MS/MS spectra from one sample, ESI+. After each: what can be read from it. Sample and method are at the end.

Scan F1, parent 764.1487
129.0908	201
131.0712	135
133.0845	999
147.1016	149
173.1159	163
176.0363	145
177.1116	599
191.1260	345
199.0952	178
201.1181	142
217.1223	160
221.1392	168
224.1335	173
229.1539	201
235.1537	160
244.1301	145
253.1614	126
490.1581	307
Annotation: Fragments with one fitting formula: 147.1016 C7H15O3+, 129.0908 C7H13O2+. No confident formula. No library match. Observed at 402 s.

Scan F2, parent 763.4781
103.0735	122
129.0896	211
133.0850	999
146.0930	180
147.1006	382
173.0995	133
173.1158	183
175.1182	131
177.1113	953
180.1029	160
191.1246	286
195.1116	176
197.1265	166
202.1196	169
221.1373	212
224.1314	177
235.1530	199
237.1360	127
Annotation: No confident formula. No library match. Observed at 426 s.

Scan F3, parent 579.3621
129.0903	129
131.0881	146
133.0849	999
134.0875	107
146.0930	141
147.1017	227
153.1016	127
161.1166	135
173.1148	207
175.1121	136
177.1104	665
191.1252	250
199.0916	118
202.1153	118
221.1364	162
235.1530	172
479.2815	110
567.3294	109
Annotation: Fragments with one fitting formula: 147.1017 C7H15O3+. No confident formula. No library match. Observed at 426 s.

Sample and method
Source: Staphylococcus aureus
MS platform: maXis
Preparation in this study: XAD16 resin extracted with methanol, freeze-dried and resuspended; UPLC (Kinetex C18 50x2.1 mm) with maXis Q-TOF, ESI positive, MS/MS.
This injection: medium: BHI with XAD16; method: C18 reversed phase, maXis Q-TOF, ESI positive; treatment: monoculture; strain: JE2; material: culture XAD16 extract; setting: anaerobic; extract: methanol-water (4:1)
Data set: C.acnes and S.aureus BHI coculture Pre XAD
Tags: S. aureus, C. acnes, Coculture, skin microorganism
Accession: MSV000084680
